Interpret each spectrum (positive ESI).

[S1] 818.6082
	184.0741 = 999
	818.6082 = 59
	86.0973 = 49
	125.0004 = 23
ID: Likely formula C48H84NO7P ([M+H]+, ion C48H85NO7P+). tR 571 s. CE 25.
Peak formulas, by exact mass: 818.6082 = precursor; 184.0741 = C5H15NO4P+; 86.0973 = C5H12N+

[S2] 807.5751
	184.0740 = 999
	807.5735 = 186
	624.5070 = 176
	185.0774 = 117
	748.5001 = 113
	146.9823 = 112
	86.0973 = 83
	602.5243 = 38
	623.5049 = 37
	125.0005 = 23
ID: Probably PC 38:6, C46H80NO8P, as [M+H]+. What was isolated is the M+1 isotope of that ion. tR 571 s. CE 25.

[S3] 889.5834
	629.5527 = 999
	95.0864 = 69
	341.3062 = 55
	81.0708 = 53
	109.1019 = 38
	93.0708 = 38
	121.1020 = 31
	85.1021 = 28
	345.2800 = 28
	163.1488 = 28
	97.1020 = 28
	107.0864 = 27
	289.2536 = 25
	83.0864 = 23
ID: The ion is C47H86O13P+. tR 572 s. CE 25.

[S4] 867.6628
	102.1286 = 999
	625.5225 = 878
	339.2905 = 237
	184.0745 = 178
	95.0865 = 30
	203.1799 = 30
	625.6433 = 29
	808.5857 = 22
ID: Best ion formula, uncertain: C49H92N2O8P+. tR 572 s. CE 25.
Ranked candidates for C49H88NO8P [M+NH4]+: CCCCCC=CCC=CCC=CCC=CCCCC(=O)OCC(COP(=O)(O)OCCN(C)C)OC(=O)CCCCCCCCCCCC=CCCCCCCCC 0.17; CCCCCC=CCC=CCC=CCC=CCCCC(=O)OC(COC(=O)CCCCCCCCCCCC=CCCCCCCCC)COP(=O)(O)OCCN(C)C 0.06; none of these 0.77
Peak formulas, by exact mass: 184.0745 = C5H15NO4P+; 102.1286 = C6H16N+

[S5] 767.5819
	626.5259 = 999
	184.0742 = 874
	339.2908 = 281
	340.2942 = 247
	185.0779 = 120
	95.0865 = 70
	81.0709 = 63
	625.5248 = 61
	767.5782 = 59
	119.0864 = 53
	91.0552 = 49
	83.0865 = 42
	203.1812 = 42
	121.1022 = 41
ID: Best ion formula, uncertain: C44H81NO7P+. What was isolated is the M+1 isotope of that ion. The spectrum may be mixed. tR 574 s. CE 25.

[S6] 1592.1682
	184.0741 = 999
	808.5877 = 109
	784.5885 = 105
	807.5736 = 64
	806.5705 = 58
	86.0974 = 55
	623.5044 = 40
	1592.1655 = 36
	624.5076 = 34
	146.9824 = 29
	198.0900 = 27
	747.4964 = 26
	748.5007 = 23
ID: Best ion formula, uncertain: C90H165N2O16P2+. tR 574 s. CE 25.
Peak formulas, by exact mass: 1592.1655 = precursor; 184.0741 = C5H15NO4P+; 86.0974 = C5H12N+

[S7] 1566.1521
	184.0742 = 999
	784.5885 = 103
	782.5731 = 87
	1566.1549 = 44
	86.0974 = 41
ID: Best ion formula, uncertain: C86H164N2NaO16P2+. tR 575 s. CE 25.
Peak formulas, by exact mass: 1566.1549 = precursor; 86.0974 = C5H12N+

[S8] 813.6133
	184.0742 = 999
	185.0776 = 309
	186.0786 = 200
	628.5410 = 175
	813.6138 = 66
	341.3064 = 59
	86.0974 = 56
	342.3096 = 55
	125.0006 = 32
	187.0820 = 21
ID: Best ion formula, uncertain: C45H86N2O8P+. tR 575 s. CE 25.
Peak formulas, by exact mass: 813.6138 = precursor; 184.0742 = C5H15NO4P+; 86.0974 = C5H12N+

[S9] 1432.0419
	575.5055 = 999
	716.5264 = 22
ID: The ion is C78H149N2O16P2+. This ion alone may not settle the call. Much of the strong signal is not assigned to this ion. tR 576 s. CE 25.

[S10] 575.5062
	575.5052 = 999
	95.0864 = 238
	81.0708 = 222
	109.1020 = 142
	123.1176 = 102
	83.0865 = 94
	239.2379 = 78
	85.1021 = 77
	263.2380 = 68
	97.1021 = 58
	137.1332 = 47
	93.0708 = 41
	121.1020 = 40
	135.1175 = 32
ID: Best ion formula, uncertain: C37H67O4+. The call may need more than this one scan. tR 576 s. CE 25.
Peak formulas, by exact mass: 575.5052 = precursor; 137.1332 = C10H17+; 135.1175 = C10H15+; 123.1176 = C9H15+; 121.1020 = C9H13+; 109.1020 = C8H13+; 97.1021 = C7H13+; 95.0864 = C7H11+; 93.0708 = C7H9+; 85.1021 = C6H13+; 83.0865 = C6H11+; 81.0708 = C6H9+

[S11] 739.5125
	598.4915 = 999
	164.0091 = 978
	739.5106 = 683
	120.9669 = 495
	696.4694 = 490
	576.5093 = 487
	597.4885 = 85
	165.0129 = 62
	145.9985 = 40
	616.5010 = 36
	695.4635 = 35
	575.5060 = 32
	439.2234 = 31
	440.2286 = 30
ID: Probably PE 34:2, C39H74NO8P, as [M+Na]+. What was isolated is the M+1 isotope of that ion. tR 577 s. CE 25.

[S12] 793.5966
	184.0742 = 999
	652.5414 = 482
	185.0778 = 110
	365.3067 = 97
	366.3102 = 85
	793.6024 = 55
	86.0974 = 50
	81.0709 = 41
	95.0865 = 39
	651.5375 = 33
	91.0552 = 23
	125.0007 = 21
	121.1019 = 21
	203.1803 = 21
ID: Probably PC O-38:6, C46H82NO7P, as [M+H]+. What was isolated is the M+1 isotope of that ion. The spectrum may be mixed. tR 577 s. CE 25.

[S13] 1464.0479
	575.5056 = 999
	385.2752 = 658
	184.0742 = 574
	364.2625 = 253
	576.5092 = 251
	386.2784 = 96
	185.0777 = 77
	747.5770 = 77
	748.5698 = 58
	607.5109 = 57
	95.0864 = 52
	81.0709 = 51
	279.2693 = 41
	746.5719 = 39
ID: Fragments with one fitting formula: 95.0864 C7H11+, 81.0709 C6H9+. tR 578 s. CE 25.

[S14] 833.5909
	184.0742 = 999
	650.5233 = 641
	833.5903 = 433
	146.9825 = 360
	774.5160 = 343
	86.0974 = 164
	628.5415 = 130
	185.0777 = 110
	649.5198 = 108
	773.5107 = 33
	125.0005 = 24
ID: The ion is C46H84NNaO8P+. What was isolated is the M+1 isotope of that ion. tR 578 s. CE 25.

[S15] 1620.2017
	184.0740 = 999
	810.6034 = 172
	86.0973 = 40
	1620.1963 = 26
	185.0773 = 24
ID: Probably PC 38:4, C46H84NO8P, as [2M+H]+. This ion alone may not settle the call. tR 580 s. CE 25.
Peak formulas, by exact mass: 1620.1963 = precursor; 184.0740 = C5H15NO4P+

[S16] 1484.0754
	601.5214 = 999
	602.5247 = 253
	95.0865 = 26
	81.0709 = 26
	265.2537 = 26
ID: The ion is C82H153N2O16P2+. This ion alone may not settle the call. Much of the strong signal is not assigned to this ion. tR 580 s. CE 25.

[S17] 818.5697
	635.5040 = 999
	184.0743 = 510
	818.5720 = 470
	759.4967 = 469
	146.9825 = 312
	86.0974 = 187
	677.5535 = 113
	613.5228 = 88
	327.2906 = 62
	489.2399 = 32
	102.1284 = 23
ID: Best ion formula, uncertain: C45H82NNaO8P+. tR 581 s. CE 25.
Peak formulas, by exact mass: 818.5720 = precursor; 677.5535 = C43H74NaO4+; 146.9825 = C2H5NaO4P+; 86.0974 = C5H12N+

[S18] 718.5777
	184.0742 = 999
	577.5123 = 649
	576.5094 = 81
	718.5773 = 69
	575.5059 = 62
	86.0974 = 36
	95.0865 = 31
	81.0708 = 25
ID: Candidate ion formulas, none certain: C40H81NO7P+ 0.91. Top candidate: [M+H]+ of C40H80NO7P. Under C40H81NO7P+: peaks explained: 575.5059 C37H67O4+, 184.0742 C5H15NO4P+. The spectrum may be mixed. tR 581 s. CE 25.

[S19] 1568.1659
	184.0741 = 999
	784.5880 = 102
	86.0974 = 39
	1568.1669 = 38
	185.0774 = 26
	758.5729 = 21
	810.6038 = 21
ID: Probably PC 36:3, C44H82NO8P, as [2M+H]+. This ion alone may not settle the call. tR 582 s. CE 25.
Peak formulas, by exact mass: 1568.1669 = precursor; 184.0741 = C5H15NO4P+

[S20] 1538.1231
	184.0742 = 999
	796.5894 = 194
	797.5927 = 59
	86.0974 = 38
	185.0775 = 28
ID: [2M+Na]+ of PC 34:2, C42H80NO8P. This ion alone may not settle the call. tR 582 s. CE 25.

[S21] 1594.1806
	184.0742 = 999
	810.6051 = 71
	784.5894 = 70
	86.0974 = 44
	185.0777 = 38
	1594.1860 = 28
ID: Probably PC 36:2, C44H84NO8P, as [2M+Na]+. This ion alone may not settle the call. tR 582 s. CE 25.
Peak formulas, by exact mass: 1594.1860 = precursor; 86.0974 = C5H12N+

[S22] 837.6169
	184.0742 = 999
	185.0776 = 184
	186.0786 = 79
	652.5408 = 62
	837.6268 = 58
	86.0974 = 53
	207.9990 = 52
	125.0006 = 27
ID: Best ion formula, uncertain: C47H86N2O8P+. tR 584 s. CE 25.
Peak formulas, by exact mass: 837.6268 = precursor; 184.0742 = C5H15NO4P+; 86.0974 = C5H12N+

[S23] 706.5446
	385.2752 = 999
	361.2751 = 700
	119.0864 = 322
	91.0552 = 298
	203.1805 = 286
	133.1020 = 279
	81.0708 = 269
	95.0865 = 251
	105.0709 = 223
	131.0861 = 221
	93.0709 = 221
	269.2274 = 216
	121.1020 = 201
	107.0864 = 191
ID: The ion is C45H72NO5+. Likely class: Glycerolipids. tR 584 s. CE 25.
Peak formulas, by exact mass: 203.1805 = C15H23+; 133.1020 = C10H13+; 131.0861 = C10H11+; 121.1020 = C9H13+; 119.0864 = C9H11+; 107.0864 = C8H11+; 105.0709 = C8H9+; 95.0865 = C7H11+; 93.0709 = C7H9+; 91.0552 = C7H7+; 81.0708 = C6H9+

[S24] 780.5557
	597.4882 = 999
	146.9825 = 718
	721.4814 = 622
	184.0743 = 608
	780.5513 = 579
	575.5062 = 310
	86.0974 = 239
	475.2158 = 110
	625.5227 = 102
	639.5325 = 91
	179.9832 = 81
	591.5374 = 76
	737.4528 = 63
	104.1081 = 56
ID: Fragments with one fitting formula: 104.1081 C5H14NO+, 86.0974 C5H12N+. tR 584 s. CE 25.

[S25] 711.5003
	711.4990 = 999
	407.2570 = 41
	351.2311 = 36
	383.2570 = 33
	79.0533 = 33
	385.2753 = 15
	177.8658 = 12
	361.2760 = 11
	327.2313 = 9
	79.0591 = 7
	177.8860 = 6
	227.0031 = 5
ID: The ion is C45H68NaO5+. This ion alone may not settle the call. tR 585 s. CE 25.
Peak formulas, by exact mass: 711.4990 = precursor; 385.2753 = C23H38NaO3+; 361.2760 = C23H37O3+; 351.2311 = C22H32NaO2+; 327.2313 = C20H32NaO2+

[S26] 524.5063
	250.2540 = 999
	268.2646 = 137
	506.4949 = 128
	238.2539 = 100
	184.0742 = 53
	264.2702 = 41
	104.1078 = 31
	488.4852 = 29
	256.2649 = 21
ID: The ion is C33H66NO3+. tR 585 s. CE 25.

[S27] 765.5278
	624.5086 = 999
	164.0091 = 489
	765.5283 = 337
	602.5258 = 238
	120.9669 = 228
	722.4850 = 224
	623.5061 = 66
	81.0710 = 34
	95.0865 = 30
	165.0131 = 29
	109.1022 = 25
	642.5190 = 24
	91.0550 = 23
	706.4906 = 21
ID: The ion is C43H75NO8P+. Likely class: Glycerophospholipids. What was isolated is the M+1 isotope of that ion. tR 585 s. CE 25.

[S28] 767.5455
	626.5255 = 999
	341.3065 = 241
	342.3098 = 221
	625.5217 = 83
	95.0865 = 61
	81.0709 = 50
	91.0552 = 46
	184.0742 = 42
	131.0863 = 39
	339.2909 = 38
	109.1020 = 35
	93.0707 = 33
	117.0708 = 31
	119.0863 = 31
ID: Best ion formula, uncertain: C43H77NO8P+. What was isolated is the M+1 isotope of that ion. tR 586 s. CE 25.

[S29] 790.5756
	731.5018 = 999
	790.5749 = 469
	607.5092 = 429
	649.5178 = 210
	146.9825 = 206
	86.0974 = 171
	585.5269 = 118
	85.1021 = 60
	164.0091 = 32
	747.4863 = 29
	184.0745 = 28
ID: Best ion formula, uncertain: C44H82NNaO7P+. tR 586 s. CE 25.
Peak formulas, by exact mass: 790.5749 = precursor; 731.5018 = C41H73NaO7P+ (loss of C3H9N); 146.9825 = C2H5NaO4P+; 86.0974 = C5H12N+; 85.1021 = C6H13+

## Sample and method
MS platform: Thermo Q Exactive Plus Orbitrap
Sample metadata: run type: pooled QC; method: positive mode, reversed phase C18; material: Liver; chromatography: Reversed phase; ACQUITY UPLC CSH C18 (100 x 2.1mm,1.7um)
Study: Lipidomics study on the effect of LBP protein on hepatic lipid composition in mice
